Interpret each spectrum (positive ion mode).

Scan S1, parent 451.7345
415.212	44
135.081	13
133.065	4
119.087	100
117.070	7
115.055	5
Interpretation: By mass alone: 135.081 C9H11O+, 119.087 C9H11+, 117.070 C9H9+. Eluted at 0.6 min.

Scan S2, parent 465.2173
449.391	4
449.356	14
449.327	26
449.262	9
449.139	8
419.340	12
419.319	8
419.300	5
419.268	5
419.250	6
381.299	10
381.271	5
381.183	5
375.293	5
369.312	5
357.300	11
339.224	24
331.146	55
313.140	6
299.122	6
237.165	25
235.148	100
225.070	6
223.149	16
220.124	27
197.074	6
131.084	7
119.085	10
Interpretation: Ranked ion formulas (unconfirmed): C28H34O4P+ 0.09. Eluted at 2.5 min.

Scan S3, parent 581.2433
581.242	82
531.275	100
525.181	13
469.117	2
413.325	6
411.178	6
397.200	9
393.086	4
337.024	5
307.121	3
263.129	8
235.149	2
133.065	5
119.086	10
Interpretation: Neutral losses: C4H8 to 525.181. By mass alone: 119.086 C9H11+. Eluted at 2.6 min.

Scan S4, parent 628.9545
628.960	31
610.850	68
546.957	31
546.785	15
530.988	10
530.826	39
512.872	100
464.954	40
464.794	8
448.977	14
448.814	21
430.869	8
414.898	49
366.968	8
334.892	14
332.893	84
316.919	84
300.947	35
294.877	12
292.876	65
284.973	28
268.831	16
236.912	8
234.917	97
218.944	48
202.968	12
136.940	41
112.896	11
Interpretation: Reads as inorganic or metal-containing ion. Estimated probability 0.80. Eluted at 0.4 min.

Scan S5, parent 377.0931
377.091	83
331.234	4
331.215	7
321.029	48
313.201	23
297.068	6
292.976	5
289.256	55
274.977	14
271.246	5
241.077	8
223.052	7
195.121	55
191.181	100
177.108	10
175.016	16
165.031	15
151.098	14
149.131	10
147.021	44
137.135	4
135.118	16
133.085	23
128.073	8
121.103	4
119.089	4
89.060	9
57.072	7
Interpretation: By mass alone: 135.118 C10H15+, 89.060 C4H9O2+. Eluted at 2.1 min.

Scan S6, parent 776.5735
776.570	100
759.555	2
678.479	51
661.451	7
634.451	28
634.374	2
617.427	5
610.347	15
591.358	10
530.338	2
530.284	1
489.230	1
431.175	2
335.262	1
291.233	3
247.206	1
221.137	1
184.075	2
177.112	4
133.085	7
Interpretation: Best ion formula, uncertain: C38H82NO14+. The call may need more than this one scan. Estimated probability 0.52. Eluted at 1.4 min.
Peak formulas, by exact mass: m/z 776.570 C38H82NO14+ (precursor); m/z 678.479 C35H68NO11+ loss of C3H14O3; m/z 591.358 C26H55O14+ loss of C12H27N; m/z 291.233 C19H31O2+; m/z 177.112 C8H17O4+; m/z 133.085 C6H13O3+

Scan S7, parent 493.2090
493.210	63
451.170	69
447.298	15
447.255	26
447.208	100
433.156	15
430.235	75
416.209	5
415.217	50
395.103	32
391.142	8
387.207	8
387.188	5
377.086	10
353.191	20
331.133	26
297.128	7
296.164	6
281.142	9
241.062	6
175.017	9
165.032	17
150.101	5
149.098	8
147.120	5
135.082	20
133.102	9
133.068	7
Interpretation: By mass alone: 149.098 C10H13O+, 135.082 C9H11O+, 133.102 C10H13+. Eluted at 0.8 min.

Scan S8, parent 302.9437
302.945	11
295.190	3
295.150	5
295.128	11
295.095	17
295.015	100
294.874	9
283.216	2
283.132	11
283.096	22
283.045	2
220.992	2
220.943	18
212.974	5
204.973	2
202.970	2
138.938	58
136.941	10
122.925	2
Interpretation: Reads as inorganic or metal-containing ion. Estimated probability 0.80. Eluted at 0.4 min.

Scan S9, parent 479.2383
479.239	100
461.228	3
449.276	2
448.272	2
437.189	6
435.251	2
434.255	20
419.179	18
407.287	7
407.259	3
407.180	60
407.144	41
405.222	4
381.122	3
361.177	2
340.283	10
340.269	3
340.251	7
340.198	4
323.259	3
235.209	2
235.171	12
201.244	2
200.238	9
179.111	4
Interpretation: Ranked ion formulas (unconfirmed): C28H35N2O3S+ 0.12. Eluted at 1.0 min.

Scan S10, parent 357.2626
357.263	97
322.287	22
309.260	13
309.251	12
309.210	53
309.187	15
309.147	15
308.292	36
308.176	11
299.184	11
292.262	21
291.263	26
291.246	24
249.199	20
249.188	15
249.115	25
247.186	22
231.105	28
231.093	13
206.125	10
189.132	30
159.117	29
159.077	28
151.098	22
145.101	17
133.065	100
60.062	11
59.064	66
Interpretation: Neutral losses: CH4S to 309.260. By mass alone: 159.117 C12H15+, 145.101 C11H13+. Eluted at 1.2 min.

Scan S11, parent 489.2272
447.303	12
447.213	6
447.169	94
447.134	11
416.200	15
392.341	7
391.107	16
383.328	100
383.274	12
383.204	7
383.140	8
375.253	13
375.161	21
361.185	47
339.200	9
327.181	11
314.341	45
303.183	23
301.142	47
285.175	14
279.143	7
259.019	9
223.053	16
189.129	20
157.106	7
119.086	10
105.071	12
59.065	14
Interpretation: By mass alone: 119.086 C9H11+, 105.071 C8H9+. Eluted at 1.5 min.

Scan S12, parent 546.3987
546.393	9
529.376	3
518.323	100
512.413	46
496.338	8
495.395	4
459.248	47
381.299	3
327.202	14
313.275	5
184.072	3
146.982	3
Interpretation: Ion formula C29H56NO8+; adduct and structure open. This scan alone may not settle the call. Some main peaks are unassigned, so the spectrum may be mixed. Eluted at 1.6 min.

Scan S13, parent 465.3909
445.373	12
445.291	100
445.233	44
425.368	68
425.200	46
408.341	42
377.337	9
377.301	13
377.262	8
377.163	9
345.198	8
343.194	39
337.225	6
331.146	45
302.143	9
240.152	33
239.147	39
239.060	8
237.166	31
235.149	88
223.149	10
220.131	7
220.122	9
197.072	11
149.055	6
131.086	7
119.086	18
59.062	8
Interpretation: By mass alone: 131.086 C10H11+, 119.086 C9H11+. Eluted at 1.8 min.

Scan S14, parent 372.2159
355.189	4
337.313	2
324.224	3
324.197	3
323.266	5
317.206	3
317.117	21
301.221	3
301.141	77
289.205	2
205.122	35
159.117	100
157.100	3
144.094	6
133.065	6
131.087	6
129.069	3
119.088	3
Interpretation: Likely formula C22H26O4 ([M+NH4]+, ion C22H30NO4+). This scan alone may not settle the call. Estimated probability 0.88. Eluted at 1.5 min.
Peak formulas, by exact mass: m/z 355.189 C22H27O4+ loss of NH3; m/z 205.122 C13H17O2+ loss of C9H13NO2; m/z 159.117 C12H15+; m/z 133.065 C9H9O+; m/z 131.087 C10H11+

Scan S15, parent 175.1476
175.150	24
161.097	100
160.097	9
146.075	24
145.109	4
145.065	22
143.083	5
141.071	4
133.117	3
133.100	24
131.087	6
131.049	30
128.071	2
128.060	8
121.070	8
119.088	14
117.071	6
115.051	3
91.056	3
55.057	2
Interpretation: Best ion formula, uncertain: C13H19+. This scan alone may not settle the call. Some main peaks are unassigned, so the spectrum may be mixed. Eluted at 2.6 min.

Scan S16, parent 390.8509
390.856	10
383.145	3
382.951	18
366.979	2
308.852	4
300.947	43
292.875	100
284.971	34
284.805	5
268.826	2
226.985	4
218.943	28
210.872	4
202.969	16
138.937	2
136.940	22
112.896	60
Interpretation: Reads as inorganic or metal-containing ion. Estimated probability 0.80. Eluted at 0.4 min.

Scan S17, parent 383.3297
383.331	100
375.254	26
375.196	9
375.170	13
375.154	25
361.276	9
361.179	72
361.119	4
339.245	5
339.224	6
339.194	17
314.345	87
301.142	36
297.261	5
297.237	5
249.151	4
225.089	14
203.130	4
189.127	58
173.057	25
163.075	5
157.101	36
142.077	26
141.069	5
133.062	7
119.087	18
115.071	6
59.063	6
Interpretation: By mass alone: 157.101 C12H13+, 119.087 C9H11+. Eluted at 1.5 min.

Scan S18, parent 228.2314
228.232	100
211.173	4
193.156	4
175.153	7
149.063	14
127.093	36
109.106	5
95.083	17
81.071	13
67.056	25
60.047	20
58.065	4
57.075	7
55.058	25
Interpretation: By mass alone: 58.065 C3H8N+. Eluted at 1.7 min.

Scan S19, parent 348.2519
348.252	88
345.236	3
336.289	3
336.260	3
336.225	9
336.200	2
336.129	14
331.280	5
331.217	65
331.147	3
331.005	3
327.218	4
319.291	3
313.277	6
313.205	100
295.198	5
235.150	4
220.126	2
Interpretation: Best ion formula, uncertain: C21H34NO3+. This scan alone may not settle the call. Eluted at 2.3 min.

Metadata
Sample origin: Mus musculus
Sample: time: 1 year old; sex: female; method: QTOF positive mode; material: retinal tissue
Title: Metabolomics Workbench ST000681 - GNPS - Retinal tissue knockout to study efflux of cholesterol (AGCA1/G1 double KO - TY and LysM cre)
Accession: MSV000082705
